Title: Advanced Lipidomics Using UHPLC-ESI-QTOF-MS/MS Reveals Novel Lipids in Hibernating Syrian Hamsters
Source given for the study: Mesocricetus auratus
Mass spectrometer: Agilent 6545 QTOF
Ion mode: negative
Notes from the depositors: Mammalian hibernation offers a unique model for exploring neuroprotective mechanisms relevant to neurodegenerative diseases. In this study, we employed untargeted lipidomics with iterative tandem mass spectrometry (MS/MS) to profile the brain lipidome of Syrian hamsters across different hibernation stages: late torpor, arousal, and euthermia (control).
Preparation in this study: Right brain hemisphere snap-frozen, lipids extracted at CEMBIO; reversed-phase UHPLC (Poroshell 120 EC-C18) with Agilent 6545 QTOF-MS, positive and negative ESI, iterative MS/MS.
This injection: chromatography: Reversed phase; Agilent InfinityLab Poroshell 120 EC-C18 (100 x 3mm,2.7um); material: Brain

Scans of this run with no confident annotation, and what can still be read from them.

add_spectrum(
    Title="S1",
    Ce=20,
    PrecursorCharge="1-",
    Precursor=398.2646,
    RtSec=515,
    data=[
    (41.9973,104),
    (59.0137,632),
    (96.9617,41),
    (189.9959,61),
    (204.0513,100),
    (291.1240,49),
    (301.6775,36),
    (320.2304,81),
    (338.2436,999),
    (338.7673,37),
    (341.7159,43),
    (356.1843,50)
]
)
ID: Mass differences fit C2H4O2 to 338.2436. Tentative composition C20H36N3O5-. This scan alone may not settle the call.

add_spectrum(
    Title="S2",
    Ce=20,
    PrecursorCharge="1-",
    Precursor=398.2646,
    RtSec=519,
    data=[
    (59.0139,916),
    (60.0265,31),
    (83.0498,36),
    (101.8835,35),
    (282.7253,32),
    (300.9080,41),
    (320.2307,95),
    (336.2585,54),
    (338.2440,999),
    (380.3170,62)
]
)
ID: Mass differences fit C2H4O2 to 338.2440. Tentative composition C20H36N3O5-.

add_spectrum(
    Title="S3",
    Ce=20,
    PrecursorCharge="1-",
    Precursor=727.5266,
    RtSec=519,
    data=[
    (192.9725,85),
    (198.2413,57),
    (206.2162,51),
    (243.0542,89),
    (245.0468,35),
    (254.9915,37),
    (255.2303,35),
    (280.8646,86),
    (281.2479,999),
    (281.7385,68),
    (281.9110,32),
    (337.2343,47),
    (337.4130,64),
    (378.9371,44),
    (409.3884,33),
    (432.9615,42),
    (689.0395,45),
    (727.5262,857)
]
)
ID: Tentative composition C41H76O8P-. Class: Glycerophospholipids.

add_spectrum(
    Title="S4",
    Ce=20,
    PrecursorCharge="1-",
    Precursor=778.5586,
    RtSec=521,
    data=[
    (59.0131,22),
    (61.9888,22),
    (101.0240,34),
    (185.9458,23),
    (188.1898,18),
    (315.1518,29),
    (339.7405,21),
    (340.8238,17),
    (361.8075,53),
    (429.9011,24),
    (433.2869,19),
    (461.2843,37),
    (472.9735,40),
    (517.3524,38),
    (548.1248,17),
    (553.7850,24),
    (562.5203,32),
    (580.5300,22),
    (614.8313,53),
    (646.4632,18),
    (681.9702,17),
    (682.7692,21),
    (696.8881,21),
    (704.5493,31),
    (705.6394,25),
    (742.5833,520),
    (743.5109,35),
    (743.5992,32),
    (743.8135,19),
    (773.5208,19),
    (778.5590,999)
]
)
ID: Tentative composition C41H81NO10P-.

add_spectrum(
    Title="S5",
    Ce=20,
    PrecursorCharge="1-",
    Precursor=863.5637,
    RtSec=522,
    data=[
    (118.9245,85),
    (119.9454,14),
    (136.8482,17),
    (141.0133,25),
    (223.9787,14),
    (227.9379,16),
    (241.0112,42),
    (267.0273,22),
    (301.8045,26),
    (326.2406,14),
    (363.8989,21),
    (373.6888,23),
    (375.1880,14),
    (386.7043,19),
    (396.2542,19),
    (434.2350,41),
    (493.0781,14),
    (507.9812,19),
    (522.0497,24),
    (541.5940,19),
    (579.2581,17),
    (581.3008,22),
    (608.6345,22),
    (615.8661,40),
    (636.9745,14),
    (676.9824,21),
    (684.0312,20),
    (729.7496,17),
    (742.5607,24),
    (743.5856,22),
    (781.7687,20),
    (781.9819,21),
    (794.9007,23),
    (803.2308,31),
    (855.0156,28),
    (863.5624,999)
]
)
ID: Tentative composition C45H84O13P-.

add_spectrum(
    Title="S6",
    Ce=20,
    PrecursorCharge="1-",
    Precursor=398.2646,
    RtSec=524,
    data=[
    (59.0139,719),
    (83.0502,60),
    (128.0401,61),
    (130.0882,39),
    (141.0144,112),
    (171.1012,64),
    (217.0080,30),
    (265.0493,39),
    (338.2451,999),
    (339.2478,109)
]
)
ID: Tentative composition C20H36N3O5-. This scan alone may not settle the call.

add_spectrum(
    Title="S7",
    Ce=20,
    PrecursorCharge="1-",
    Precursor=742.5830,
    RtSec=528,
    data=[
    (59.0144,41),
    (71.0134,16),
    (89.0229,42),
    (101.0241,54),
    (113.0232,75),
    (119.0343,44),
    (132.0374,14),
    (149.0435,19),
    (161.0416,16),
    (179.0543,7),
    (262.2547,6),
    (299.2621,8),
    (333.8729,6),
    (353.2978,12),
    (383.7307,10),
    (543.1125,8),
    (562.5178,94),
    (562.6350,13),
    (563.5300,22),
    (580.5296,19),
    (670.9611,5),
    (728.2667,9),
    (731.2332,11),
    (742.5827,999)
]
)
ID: Mass differences fit C6H10O5 to 580.5296, C6H12O6 to 562.5178. Likely the lipid HexCer 36:1;O3 (C42H81NO9, [M-H]-). This scan alone may not settle the call.

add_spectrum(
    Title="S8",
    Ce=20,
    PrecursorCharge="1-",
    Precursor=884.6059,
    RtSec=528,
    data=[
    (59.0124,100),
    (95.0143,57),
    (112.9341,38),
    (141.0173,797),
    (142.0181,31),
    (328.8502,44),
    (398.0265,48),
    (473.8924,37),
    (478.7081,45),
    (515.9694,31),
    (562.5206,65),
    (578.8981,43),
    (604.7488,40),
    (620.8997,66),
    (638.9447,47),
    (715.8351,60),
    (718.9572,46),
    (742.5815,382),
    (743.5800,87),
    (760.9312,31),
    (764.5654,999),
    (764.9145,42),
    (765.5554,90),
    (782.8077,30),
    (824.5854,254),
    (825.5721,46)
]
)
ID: Mass differences fit C2H4O2 to 824.5854. Small ions: 95.0143 C5H3O2-. No confident formula. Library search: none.

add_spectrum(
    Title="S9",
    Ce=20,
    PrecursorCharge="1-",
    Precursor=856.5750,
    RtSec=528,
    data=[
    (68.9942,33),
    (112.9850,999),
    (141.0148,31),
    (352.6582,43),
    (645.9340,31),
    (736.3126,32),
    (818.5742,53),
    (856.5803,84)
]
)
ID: Likely the lipid HexCer 36:1;O3 (C42H81NO9, [M+CF3COO]-). Another ion of the same compound would help confirm this.

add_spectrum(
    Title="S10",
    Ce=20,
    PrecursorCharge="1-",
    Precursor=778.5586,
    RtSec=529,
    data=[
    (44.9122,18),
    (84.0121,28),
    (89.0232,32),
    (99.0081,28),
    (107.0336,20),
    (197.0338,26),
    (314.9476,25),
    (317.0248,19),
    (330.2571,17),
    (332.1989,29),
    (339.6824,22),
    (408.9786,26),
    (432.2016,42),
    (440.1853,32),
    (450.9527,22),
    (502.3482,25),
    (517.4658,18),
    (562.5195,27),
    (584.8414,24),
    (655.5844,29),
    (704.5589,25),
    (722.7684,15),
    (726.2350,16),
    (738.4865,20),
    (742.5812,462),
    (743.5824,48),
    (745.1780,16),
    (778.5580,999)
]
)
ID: Tentative composition C41H81NO10P-.

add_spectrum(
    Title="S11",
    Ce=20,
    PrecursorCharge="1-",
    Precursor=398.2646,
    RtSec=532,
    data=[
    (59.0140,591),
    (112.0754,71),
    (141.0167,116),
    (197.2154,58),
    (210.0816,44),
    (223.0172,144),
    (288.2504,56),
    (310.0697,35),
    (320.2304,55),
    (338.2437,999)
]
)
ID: Mass differences fit C2H4O2 to 338.2437. Tentative composition C20H36N3O5-. This scan alone may not settle the call.

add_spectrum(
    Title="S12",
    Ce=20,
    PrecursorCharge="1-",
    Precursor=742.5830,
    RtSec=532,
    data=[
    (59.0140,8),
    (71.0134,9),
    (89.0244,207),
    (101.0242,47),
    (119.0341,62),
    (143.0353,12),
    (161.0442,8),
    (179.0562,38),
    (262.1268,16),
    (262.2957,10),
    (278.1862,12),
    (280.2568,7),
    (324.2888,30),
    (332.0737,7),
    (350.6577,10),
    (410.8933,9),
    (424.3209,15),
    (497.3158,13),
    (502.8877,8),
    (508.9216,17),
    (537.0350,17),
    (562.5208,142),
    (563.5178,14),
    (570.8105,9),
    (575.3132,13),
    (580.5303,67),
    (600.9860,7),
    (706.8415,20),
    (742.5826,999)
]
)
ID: Mass differences fit C6H10O5 to 580.5303, C6H12O6 to 562.5208. Likely the lipid HexCer 36:1;O3 (C42H81NO9, [M-H]-).

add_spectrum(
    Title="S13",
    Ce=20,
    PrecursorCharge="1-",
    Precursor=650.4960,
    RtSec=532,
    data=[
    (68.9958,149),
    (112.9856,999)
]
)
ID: Likely the lipid Cer 34:1;O2 (C34H67NO3, [M+CF3COO]-). Another ion of the same compound would help confirm this.

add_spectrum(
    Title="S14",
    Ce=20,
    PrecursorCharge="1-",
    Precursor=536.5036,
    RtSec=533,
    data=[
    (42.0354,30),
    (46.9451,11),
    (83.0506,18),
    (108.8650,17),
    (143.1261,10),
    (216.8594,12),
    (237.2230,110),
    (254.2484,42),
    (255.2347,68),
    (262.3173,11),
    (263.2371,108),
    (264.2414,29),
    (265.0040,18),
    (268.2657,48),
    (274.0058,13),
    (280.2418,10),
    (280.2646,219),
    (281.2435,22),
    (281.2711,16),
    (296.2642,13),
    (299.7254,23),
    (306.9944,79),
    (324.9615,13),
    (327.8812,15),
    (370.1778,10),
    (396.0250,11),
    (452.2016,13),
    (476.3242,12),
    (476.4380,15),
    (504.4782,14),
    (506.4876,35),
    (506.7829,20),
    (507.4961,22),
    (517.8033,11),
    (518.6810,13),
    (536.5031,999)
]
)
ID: Ion C34H66NO3-, likely [M-H]- of C34H67NO3; structure open.

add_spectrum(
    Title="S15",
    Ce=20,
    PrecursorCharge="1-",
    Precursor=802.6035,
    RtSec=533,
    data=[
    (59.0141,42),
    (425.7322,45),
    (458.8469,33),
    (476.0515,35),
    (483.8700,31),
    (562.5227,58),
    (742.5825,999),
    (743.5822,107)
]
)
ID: Mass differences fit C2H4O2 to 742.5825. Tentatively the lipid HexCer 36:1;O3 (C42H81NO9, [M+CH3COO]-). Another ion of the same compound would help confirm this.

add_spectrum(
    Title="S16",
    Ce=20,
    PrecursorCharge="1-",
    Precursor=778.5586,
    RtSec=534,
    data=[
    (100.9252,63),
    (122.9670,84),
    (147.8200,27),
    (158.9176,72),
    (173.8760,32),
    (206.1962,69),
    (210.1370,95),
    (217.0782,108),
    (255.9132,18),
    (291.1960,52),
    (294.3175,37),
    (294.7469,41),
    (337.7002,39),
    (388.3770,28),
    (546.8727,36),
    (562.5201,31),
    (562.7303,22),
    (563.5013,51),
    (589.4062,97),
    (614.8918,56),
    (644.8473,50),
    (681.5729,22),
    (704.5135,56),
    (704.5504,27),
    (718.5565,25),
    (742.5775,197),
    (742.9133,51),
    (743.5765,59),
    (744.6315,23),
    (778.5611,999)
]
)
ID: Tentative composition C41H81NO10P-.
